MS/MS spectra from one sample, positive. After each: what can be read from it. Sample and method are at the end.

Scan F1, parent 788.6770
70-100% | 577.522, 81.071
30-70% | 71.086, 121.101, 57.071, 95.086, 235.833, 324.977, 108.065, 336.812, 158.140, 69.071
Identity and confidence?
Ion formula probably C49H90NO6+. Estimated probability 0.56. Elutes at 2617 s. CE 30.
Peak formulas, by exact mass: 57.071: C4H9+; 69.071: C5H9+; 71.086: C5H11+; 81.071: C6H9+; 95.086: C7H11+; 121.101: C9H13+; 577.522: C37H69O4+

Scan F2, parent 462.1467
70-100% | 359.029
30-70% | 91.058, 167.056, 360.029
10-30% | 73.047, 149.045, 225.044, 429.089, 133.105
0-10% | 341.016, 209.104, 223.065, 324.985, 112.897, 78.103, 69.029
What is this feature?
Reads as siloxane background ion. Estimated probability 0.95. Elutes at 2618 s. CE 30.

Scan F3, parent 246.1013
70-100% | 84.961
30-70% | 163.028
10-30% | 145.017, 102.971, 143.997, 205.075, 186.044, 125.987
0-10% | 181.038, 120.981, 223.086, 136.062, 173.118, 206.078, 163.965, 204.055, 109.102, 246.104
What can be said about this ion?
Probably not a sample metabolite as such: calcium adduct ion, CaC9H20NO4+. Estimated probability 0.85. Elutes at 2618 s. CE 30.

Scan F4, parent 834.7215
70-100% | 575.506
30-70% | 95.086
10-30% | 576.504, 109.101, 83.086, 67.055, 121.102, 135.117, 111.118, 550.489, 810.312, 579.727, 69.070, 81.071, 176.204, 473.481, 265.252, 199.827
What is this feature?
No formula scored well. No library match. Elutes at 2623 s. CE 30.

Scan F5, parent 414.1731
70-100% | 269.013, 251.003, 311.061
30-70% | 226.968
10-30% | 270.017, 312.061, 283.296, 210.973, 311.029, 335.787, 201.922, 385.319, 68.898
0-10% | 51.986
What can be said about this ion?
Probably not a sample metabolite as such: iron adduct ion, FeC16H38O6S+. Estimated probability 0.77. Elutes at 2623 s. CE 30.

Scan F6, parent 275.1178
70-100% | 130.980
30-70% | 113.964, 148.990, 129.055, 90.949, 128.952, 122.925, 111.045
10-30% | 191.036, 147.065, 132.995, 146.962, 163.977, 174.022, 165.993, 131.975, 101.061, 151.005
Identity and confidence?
Probably not a sample metabolite as such: iron adduct ion, FeC11H25NO3+. Estimated probability 0.91. Elutes at 2625 s. CE 30.

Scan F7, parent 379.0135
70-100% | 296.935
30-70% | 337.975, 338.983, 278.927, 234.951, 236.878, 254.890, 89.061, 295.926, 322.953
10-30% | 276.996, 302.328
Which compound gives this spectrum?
Reads as inorganic or metal-containing ion. Estimated probability 0.80. Elutes at 2625 s. CE 30.

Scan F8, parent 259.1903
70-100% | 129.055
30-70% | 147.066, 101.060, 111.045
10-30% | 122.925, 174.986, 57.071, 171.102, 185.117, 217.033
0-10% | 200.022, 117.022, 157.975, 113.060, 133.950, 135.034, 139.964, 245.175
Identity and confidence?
[M+H]+ of C14H26O4; best candidate, uncertain: dibutyladipate, CCCCOC(=O)CCCCC(=O)OCCCC. Estimated probability 0.55. Elutes at 2628 s. CE 30.
Peak formulas, by exact mass: 57.071: C4H9+; 101.060: C5H9O2+ (C9H18O2 lost); 111.045: C6H7O2+ (C8H20O2 lost); 113.060: C6H9O2+ (C8H18O2 lost); 129.055: C6H9O3+ (C8H18O lost); 147.066: C6H11O4+ (C8H16 lost); 171.102: C9H15O3+ (C5H12O lost); 185.117: C10H17O3+ (C4H10O lost); 245.175: C13H25O4+ (CH2 lost)
Possible structures for C14H26O4 [M+H]+ (probability): dibutyladipate, CCCCOC(=O)CCCCC(=O)OCCCC (55%); Diisobutyl adipate, CC(C)COC(=O)CCCCC(=O)OCC(C)C (19%); something else (26%)

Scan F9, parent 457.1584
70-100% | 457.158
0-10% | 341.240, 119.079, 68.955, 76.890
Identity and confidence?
Ion formula probably C21H26N2NaO8+. This ion alone may not settle the call. Elutes at 2629 s. CE 30.

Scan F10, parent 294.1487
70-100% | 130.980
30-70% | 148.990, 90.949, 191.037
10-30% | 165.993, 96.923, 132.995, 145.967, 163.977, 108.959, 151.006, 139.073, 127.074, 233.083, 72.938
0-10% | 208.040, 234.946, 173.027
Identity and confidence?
Probably not a sample metabolite as such: iron adduct ion, FeC12H30O4+. Estimated probability 0.83. Elutes at 2630 s. CE 30.

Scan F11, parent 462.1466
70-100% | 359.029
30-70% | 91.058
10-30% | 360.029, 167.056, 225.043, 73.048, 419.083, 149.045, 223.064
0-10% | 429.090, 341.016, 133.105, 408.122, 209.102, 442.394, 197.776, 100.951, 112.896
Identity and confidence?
Reads as siloxane background ion. Estimated probability 0.95. Elutes at 2634 s. CE 30.

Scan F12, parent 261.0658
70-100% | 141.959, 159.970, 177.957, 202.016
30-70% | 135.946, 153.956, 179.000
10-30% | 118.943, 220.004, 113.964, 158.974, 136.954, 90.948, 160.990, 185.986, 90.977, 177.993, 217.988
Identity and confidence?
Probably not a sample metabolite as such: iron adduct ion, FeC9H19NO4+. Estimated probability 0.83. Elutes at 2634 s. CE 30.

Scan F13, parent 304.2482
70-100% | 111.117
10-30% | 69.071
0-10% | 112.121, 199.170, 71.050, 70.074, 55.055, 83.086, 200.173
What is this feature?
Likely 2,2,4-Trimethyl-1,3-pentadienol diisobutyrate, CC(C)C(=O)OCC(C)(C)C(OC(=O)C(C)C)C(C)C (C16H30O4, [M+NH4]+). Estimated probability 0.87. Elutes at 2636 s. CE 30.
Peak formulas, by exact mass: 69.071: C5H9+; 111.117: C8H15+ (C8H19NO4 lost); 199.170: C12H23O2+ (C4H11NO2 lost)
Possible structures for C16H30O4 [M+NH4]+ (probability): 2,2,4-Trimethyl-1,3-pentadienol diisobutyrate, CC(C)C(=O)OCC(C)(C)C(OC(=O)C(C)C)C(C)C (87%); (3-butanoyloxy-2,2,4-trimethylpentyl) butanoate, CCCC(=O)OCC(C)(C)C(OC(=O)CCC)C(C)C (4%); something else (9%)

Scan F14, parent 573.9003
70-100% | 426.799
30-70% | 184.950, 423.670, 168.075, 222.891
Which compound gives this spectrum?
Reads as inorganic or metal-containing ion. Estimated probability 0.65. Elutes at 2640 s. CE 30.

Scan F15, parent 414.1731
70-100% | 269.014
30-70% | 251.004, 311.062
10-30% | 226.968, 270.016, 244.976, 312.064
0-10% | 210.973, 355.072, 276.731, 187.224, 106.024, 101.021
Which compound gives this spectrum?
Probably not a sample metabolite as such: iron adduct ion, FeC16H38O6S+. Estimated probability 0.77. Elutes at 2640 s. CE 30.

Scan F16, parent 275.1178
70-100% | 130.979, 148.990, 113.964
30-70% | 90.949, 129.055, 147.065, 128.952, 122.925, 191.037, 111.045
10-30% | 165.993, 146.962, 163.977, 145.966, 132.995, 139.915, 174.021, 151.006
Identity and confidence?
Probably not a sample metabolite as such: iron adduct ion, FeC11H25NO3+. Estimated probability 0.91. Elutes at 2642 s. CE 30.

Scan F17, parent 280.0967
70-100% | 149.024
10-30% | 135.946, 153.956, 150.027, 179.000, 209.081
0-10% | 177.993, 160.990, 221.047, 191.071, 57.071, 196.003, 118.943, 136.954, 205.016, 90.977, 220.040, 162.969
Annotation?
Tentative formulas, best first: C17H14NO3+, score 0.50. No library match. Elutes at 2644 s. CE 30.

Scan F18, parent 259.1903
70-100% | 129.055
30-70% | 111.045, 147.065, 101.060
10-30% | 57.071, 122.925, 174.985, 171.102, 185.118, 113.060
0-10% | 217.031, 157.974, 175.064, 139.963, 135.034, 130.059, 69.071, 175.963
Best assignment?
[M+H]+ of C14H26O4; best candidate, uncertain: dibutyladipate, CCCCOC(=O)CCCCC(=O)OCCCC. Estimated probability 0.55. Elutes at 2646 s. CE 30.
Peak formulas, by exact mass: 57.071: C4H9+; 69.071: C5H9+ (C9H18O4 lost); 101.060: C5H9O2+ (C9H18O2 lost); 111.045: C6H7O2+ (C8H20O2 lost); 113.060: C6H9O2+ (C8H18O2 lost); 129.055: C6H9O3+ (C8H18O lost); 147.065: C6H11O4+ (C8H16 lost); 171.102: C9H15O3+ (C5H12O lost); 185.118: C10H17O3+ (C4H10O lost)
Possible structures for C14H26O4 [M+H]+ (probability): dibutyladipate, CCCCOC(=O)CCCCC(=O)OCCCC (55%); Diisobutyl adipate, CC(C)COC(=O)CCCCC(=O)OCC(C)C (19%); something else (26%)

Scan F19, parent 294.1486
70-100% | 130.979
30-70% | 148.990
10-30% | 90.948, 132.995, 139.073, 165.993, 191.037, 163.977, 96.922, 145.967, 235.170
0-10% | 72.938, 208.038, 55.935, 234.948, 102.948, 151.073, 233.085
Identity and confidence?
Probably not a sample metabolite as such: iron adduct ion, FeC12H30O4+. A better scan would help confirm this. Estimated probability 0.82. Elutes at 2648 s. CE 30.

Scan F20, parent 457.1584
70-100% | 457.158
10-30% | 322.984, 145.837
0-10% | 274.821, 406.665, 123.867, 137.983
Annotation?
Ion formula probably C21H26N2NaO8+. This ion alone may not settle the call. Elutes at 2648 s. CE 30.

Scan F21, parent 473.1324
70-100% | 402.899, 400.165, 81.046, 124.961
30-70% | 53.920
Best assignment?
Ion formula probably C21H26KN2O8+. This ion alone may not settle the call. Some main peaks are unassigned, so the spectrum may be mixed. Elutes at 2650 s. CE 30.

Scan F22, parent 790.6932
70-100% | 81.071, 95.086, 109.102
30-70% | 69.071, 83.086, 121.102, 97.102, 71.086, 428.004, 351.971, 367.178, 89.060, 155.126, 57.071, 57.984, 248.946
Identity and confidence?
Ion C49H92NO6+, likely [M+NH4]+ of C49H88O6; structure open. A better scan would help confirm this. Estimated probability 0.92. Elutes at 2651 s. CE 30.
Peak formulas, by exact mass: 57.071: C4H9+; 69.071: C5H9+; 71.086: C5H11+; 81.071: C6H9+; 83.086: C6H11+; 95.086: C7H11+; 97.102: C7H13+; 109.102: C8H13+; 121.102: C9H13+

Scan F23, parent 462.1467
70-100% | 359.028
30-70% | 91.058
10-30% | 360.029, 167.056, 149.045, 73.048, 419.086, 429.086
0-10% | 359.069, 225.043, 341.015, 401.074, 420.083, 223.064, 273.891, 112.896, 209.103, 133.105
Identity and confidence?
Reads as siloxane background ion. Estimated probability 0.95. Elutes at 2651 s. CE 30.

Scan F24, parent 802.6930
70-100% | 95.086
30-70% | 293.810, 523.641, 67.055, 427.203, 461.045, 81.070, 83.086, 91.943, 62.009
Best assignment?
Ion formula probably C50H92NO6+. A better scan would help confirm this. Elutes at 2652 s. CE 30.

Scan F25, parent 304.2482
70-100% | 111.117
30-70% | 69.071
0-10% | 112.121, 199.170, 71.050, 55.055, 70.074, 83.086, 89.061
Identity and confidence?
Likely 2,2,4-Trimethyl-1,3-pentadienol diisobutyrate, CC(C)C(=O)OCC(C)(C)C(OC(=O)C(C)C)C(C)C (C16H30O4, [M+NH4]+). Estimated probability 0.87. Elutes at 2653 s. CE 30.
Peak formulas, by exact mass: 69.071: C5H9+; 111.117: C8H15+ (C8H19NO4 lost); 199.170: C12H23O2+ (C4H11NO2 lost)
Possible structures for C16H30O4 [M+NH4]+ (probability): 2,2,4-Trimethyl-1,3-pentadienol diisobutyrate, CC(C)C(=O)OCC(C)(C)C(OC(=O)C(C)C)C(C)C (87%); (3-butanoyloxy-2,2,4-trimethylpentyl) butanoate, CCCC(=O)OCC(C)(C)C(OC(=O)CCC)C(C)C (4%); something else (9%)

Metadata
Species named by the depositors: Reticulitermes speratus
Instrument: Q Exactive
Run details: organism: Reticulitermes speratus; tissue: Secondary queen midgut content; isolate: SQMC_MT548
